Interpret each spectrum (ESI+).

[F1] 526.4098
53.0028 Th, 2
55.0552 Th, 20 (C4H7+)
57.0344 Th, 18 (C3H5O+)
59.0500 Th, 5 (C3H7O+)
65.0391 Th, 2
67.0548 Th, 100 (C5H7+)
69.0703 Th, 16 (C5H9+)
71.0499 Th, 4
79.0548 Th, 9 (C6H7+)
81.0704 Th, 41 (C6H9+)
83.0859 Th, 14 (C6H11+)
85.0649 Th, 2
87.0446 Th, 4
89.0600 Th, 41
91.0546 Th, 13 (C7H7+)
93.0700 Th, 9 (C7H9+)
95.0855 Th, 30 (C7H11+)
97.1018 Th, 4 (C7H13+)
105.0704 Th, 7 (C8H9+)
107.0857 Th, 6 (C8H11+)
109.1012 Th, 77 (C8H13+)
111.0807 Th, 4
119.0860 Th, 9 (C9H11+)
121.1018 Th, 5 (C9H13+)
123.1173 Th, 3
133.0856 Th, 21
137.0953 Th, 2
147.1163 Th, 4
155.1060 Th, 7 (C9H15O2+)
173.1173 Th, 18 (C9H17O3+)
177.1126 Th, 5
229.1449 Th, 70
263.2353 Th, 3
327.2025 Th, 22
337.2750 Th, 52 (C21H37O3+)
491.3765 Th, 55
Assignment: Tentative composition C30H56NO6+.

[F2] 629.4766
53.0395 Th, 11 (C4H5+)
55.0548 Th, 37 (C4H7+)
57.0705 Th, 18 (C4H9+)
67.0548 Th, 85 (C5H7+)
69.0703 Th, 29 (C5H9+)
71.0864 Th, 73 (C5H11+)
79.0548 Th, 82 (C6H7+)
81.0705 Th, 82 (C6H9+)
83.0859 Th, 20 (C6H11+)
91.0545 Th, 49 (C7H7+)
93.0701 Th, 100 (C7H9+)
95.0856 Th, 58 (C7H11+)
99.0809 Th, 43 (C6H11O+)
105.0705 Th, 38 (C8H9+)
107.0858 Th, 50 (C8H11+)
109.1012 Th, 22 (C8H13+)
117.0699 Th, 17 (C9H9+)
119.0861 Th, 27 (C9H11+)
121.1005 Th, 36 (C9H13+)
131.0858 Th, 23 (C10H11+)
133.1016 Th, 19 (C10H13+)
135.1165 Th, 28 (C10H15+)
145.1012 Th, 18 (C11H13+)
147.1162 Th, 18 (C11H15+)
149.1320 Th, 16 (C11H17+)
151.1119 Th, 24 (C10H15O+)
161.1316 Th, 24
163.1481 Th, 10 (C12H19+)
179.1420 Th, 36
243.2106 Th, 17 (C18H27+)
261.2215 Th, 22 (C18H29O+)
277.2166 Th, 63 (C18H29O2+)
335.2578 Th, 39 (C21H35O3+)
351.2539 Th, 69 (C21H35O4+)
611.4712 Th, 90
629.4733 Th, 28 (C39H65O6+ precursor)
Assignment: Tentative composition C39H65O6+.

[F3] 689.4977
55.0550 Th, 21 (C4H7+)
57.0707 Th, 9 (C4H9+)
67.0546 Th, 20 (C5H7+)
69.0706 Th, 19 (C5H9+)
71.0862 Th, 18 (C5H11+)
79.0546 Th, 15 (C6H7+)
81.0703 Th, 33 (C6H9+)
91.0543 Th, 11 (C7H7+)
93.0699 Th, 23 (C7H9+)
95.0862 Th, 25 (C7H11+)
99.0806 Th, 11 (C6H11O+)
105.0702 Th, 18 (C8H9+)
107.0855 Th, 19 (C8H11+)
109.0653 Th, 52 (C7H9O+)
119.0858 Th, 14 (C9H11+)
121.0648 Th, 18 (C8H9O+)
123.0807 Th, 7 (C8H11O+)
131.0855 Th, 8 (C10H11+)
133.1012 Th, 8 (C10H13+)
135.0804 Th, 10 (C9H11O+)
145.1008 Th, 9 (C11H13+)
163.1103 Th, 8
165.1264 Th, 71
177.1278 Th, 10 (C12H17O+)
191.1420 Th, 13
235.1693 Th, 7 (C15H23O2+)
261.2211 Th, 26 (C18H29O+)
289.2144 Th, 100
291.2309 Th, 52
307.2277 Th, 40 (C19H31O3+)
347.2548 Th, 12
363.2529 Th, 19 (C22H35O4+)
365.2706 Th, 25 (C22H37O4+)
381.2645 Th, 9 (C22H37O5+)
653.4702 Th, 15
671.4837 Th, 42
Assignment: C41H69O8+; most likely C41H68O8 as [M+H]+. No structure assigned.

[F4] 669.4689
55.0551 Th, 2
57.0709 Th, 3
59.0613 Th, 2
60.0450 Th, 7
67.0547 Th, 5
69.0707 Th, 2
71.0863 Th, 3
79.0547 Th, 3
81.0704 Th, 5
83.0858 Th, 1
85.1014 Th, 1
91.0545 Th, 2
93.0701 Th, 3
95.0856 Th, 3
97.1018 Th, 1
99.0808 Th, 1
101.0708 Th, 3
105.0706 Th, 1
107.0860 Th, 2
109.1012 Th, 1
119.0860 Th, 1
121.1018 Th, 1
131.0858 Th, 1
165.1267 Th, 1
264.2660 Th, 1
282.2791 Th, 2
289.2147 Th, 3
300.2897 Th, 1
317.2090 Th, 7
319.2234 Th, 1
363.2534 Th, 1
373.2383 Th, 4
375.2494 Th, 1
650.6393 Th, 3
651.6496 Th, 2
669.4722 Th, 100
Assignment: Formula candidates: C37H61N6O5+, score 0.10. Fragments with one fitting formula: 131.0858 C10H11+, 121.1018 C9H13+, 119.0860 C9H11+, 109.1012 C8H13+, 107.0860 C8H11+, 105.0706 C8H9+, 101.0708 C4H9N2O+, 99.0808 C6H11O+, 97.1018 C7H13+, 95.0856 C7H11+, 93.0701 C7H9+, 91.0545 C7H7+, 85.1014 C6H13+, 83.0858 C6H11+, 81.0704 C6H9+, 79.0547 C6H7+, 71.0863 C5H11+, 69.0707 C5H9+, 67.0547 C5H7+, 60.0450 C2H6NO+. Commonly read as 91.0545 (benzyl or tropylium), though other structures fit.

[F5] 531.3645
50.9353 Th, 1
55.0547 Th, 3 (C4H7+)
57.0704 Th, 3 (C4H9+)
59.0414 Th, 4
67.0550 Th, 5 (C5H7+)
69.0702 Th, 2 (C5H9+)
70.1024 Th, 1
71.0857 Th, 1 (C5H11+)
79.0547 Th, 2 (C6H7+)
81.0705 Th, 5 (C6H9+)
85.1014 Th, 1 (C6H13+)
89.0599 Th, 1
90.1134 Th, 1
93.0701 Th, 1 (C7H9+)
95.0857 Th, 4 (C7H11+)
105.0694 Th, 2 (C8H9+)
106.0652 Th, 2
107.0857 Th, 1 (C8H11+)
109.1012 Th, 2 (C8H13+)
119.0848 Th, 1 (C9H11+)
191.1449 Th, 1
195.0975 Th, 5
251.1251 Th, 1 (C12H20NaO4+)
289.2197 Th, 1
337.2694 Th, 1
393.7274 Th, 1
522.1171 Th, 1
531.3692 Th, 100 (C30H52NaO6+ precursor)
Assignment: The ion is C30H52NaO6+.

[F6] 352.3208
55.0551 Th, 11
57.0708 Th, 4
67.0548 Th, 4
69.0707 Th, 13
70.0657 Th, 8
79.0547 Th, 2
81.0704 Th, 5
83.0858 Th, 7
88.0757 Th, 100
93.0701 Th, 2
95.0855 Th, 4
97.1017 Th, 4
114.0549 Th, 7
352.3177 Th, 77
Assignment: Formula candidates: C22H42NO2+, score 0.74. The first would be C22H41NO2 as [M+H]+. Under C22H42NO2+: fragment formulas: 114.0549 C5H8NO2+, 95.0855 C7H11+, 88.0757 C4H10NO+, 83.0858 C6H11+, 81.0704 C6H9+, 70.0657 C4H8N+, 69.0707 C5H9+, 67.0548 C5H7+, 57.0708 C4H9+, 55.0551 C4H7+.

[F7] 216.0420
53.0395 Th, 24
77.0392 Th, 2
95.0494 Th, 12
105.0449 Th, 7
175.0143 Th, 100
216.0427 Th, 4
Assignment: The ion is C8H11NO4P+. This ion alone may not settle the call.

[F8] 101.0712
57.0456 Th, 3
59.0609 Th, 100 (C2H7N2+ (loss of C2H2O))
60.0451 Th, 5 (C2H6NO+ (loss of C2H3N))
Assignment: C4H9N2O+; most likely C4H8N2O as [M+H]+. No structure assigned.
Ranked candidates for C4H8N2O [M+H]+: 0.20 N-(1-aminoethylidene)acetamide, CC(=O)N=C(C)N; 0.05 N-(methyliminomethyl)acetamide, CN=CNC(C)=O; 0.75 not listed

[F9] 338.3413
53.0028 Th, 3 (C3HO+)
55.0551 Th, 43 (C4H7+)
57.0708 Th, 54 (C4H9+)
67.0548 Th, 17 (C5H7+)
69.0707 Th, 66 (C5H9+)
71.0863 Th, 27 (C5H11+)
72.0811 Th, 5 (C4H10N+)
79.0547 Th, 8 (C6H7+)
81.0704 Th, 28 (C6H9+)
83.0858 Th, 53 (C6H11+)
85.1013 Th, 12 (C6H13+)
86.0602 Th, 7 (C4H8NO+)
93.0701 Th, 13 (C7H9+)
95.0855 Th, 27 (C7H11+)
97.1017 Th, 38 (C7H13+)
100.0760 Th, 14 (C5H10NO+)
107.0857 Th, 12 (C8H11+)
109.1012 Th, 15 (C8H13+)
111.1173 Th, 15 (C8H15+)
114.0918 Th, 11 (C6H12NO+)
121.1017 Th, 12 (C9H13+)
123.1173 Th, 7 (C9H15+)
125.0959 Th, 6 (C8H13O+)
128.1071 Th, 7 (C7H14NO+)
135.1165 Th, 15 (C10H15+)
139.1116 Th, 5 (C9H15O+)
142.1223 Th, 5 (C8H16NO+)
149.1318 Th, 9 (C11H17+)
153.1284 Th, 3 (C10H17O+)
163.1480 Th, 6 (C12H19+)
177.1633 Th, 3 (C13H21+)
184.1687 Th, 3
212.2007 Th, 3 (C13H26NO+)
303.3029 Th, 19
321.3163 Th, 26 (C22H41O+ (loss of NH3))
338.3413 Th, 100 (C22H44NO+ precursor)
Assignment: Tentatively the lipid FA 22:1 amide (C22H43NO, [M+H]+).

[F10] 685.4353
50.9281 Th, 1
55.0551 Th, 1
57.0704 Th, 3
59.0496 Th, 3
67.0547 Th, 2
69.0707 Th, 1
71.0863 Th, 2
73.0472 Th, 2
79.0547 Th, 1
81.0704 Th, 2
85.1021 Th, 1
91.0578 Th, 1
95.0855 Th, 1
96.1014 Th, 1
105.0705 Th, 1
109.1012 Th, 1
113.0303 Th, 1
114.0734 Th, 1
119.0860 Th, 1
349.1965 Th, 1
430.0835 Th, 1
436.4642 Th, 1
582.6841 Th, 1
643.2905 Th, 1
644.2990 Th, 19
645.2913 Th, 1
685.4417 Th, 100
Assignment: Fragments with one fitting formula: 119.0860 C9H11+, 95.0855 C7H11+, 81.0704 C6H9+, 71.0863 C5H11+, 67.0547 C5H7+, 59.0496 C3H7O+, 57.0704 C4H9+.

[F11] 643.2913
55.0547 Th, 1 (C4H7+)
57.0705 Th, 2 (C4H9+)
59.0496 Th, 2 (C3H7O+)
67.0549 Th, 2 (C5H7+)
69.0707 Th, 1 (C5H9+)
71.0864 Th, 2 (C5H11+)
79.0547 Th, 1 (C6H7+)
81.0703 Th, 2 (C6H9+)
85.1014 Th, 1 (C6H13+)
89.0599 Th, 1
91.0546 Th, 1 (C7H7+)
93.0701 Th, 1 (C7H9+)
95.0855 Th, 1 (C7H11+)
97.1018 Th, 1 (C7H13+)
109.1012 Th, 1 (C8H13+)
133.0856 Th, 1
235.0503 Th, 1
313.2711 Th, 1
643.2904 Th, 100 (C33H50NaO7P2+ precursor)
Assignment: C33H50NaO7P2+; most likely C33H50O7P2 as [M+Na]+. No structure assigned. This ion alone may not settle the call.

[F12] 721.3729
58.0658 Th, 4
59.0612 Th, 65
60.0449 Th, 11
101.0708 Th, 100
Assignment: Fragments with one fitting formula: 101.0708 C4H9N2O+, 60.0449 C2H6NO+, 59.0612 C2H7N2+.

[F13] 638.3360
55.0551 Th, 3
57.0708 Th, 77 (C4H9+)
69.0359 Th, 2
83.0499 Th, 9 (C5H7O+)
91.0545 Th, 5 (C7H7+)
105.0702 Th, 3
119.0858 Th, 3
128.0614 Th, 2
131.0856 Th, 4
141.0692 Th, 10 (C11H9+)
143.0850 Th, 7 (C11H11+)
147.1160 Th, 15
159.0791 Th, 11
175.0144 Th, 7
187.0316 Th, 3
193.0408 Th, 3
205.0400 Th, 7 (C4H15O5P2+)
211.0508 Th, 3
213.1621 Th, 3
215.1421 Th, 13
223.0513 Th, 100 (C11H12O3P+)
241.0619 Th, 16 (C11H14O4P+)
241.1935 Th, 4
243.1736 Th, 3
244.9966 Th, 3
271.2045 Th, 16
279.1126 Th, 31 (C8H25O6P2+)
297.1267 Th, 6
321.0261 Th, 3
335.1758 Th, 20 (C12H33O6P2+)
397.0600 Th, 8 (C17H19O7P2+)
433.1526 Th, 3
453.1245 Th, 17 (C21H27O7P2+)
509.1812 Th, 41
565.2507 Th, 43 (C29H43O7P2+ (loss of C4H11N))
621.3104 Th, 76 (C33H51O7P2+ (loss of NH3))
Assignment: [M+NH4]+ of C33H50O7P2; best candidate, uncertain: CC(C)(C)c1ccc(OP2OCC3(CO2)COP(=O)(Oc2ccc(C(C)(C)C)cc2C(C)(C)C)OC3)c(C(C)(C)C)c1.
Ranked candidates for C33H50O7P2 [M+NH4]+: 0.54 CC(C)(C)c1ccc(OP2OCC3(CO2)COP(=O)(Oc2ccc(C(C)(C)C)cc2C(C)(C)C)OC3)c(C(C)(C)C)c1; 0.46 not listed

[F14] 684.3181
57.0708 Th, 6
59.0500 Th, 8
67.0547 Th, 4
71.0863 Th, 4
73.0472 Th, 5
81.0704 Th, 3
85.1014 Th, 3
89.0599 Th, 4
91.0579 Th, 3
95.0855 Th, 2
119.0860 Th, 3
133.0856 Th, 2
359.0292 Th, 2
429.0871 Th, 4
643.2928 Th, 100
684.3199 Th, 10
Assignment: Formula candidates: C28H50N3O16+, score 0.15.

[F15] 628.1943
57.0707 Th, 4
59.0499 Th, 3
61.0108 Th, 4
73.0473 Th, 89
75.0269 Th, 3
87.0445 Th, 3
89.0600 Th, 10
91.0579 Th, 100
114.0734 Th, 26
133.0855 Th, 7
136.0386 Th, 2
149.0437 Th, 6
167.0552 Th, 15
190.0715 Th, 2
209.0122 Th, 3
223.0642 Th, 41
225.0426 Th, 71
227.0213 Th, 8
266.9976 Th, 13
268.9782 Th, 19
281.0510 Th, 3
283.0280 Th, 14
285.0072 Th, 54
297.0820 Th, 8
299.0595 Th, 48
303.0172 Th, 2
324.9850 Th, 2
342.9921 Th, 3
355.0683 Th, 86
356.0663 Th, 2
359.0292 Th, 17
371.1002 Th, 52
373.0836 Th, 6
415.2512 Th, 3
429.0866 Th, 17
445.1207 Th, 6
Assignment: Reads as siloxane background ion.

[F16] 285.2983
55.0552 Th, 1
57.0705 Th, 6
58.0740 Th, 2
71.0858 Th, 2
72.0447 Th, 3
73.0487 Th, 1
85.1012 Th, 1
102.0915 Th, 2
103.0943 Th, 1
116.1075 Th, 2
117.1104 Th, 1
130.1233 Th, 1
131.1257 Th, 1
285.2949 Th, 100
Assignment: [M+H]+ of C18H37NO; a weak lead is N,N-dimethylhexadecanamide, CCCCCCCCCCCCCCCC(=O)N(C)C or something close to it. What was isolated is the M+1 isotope of that ion.
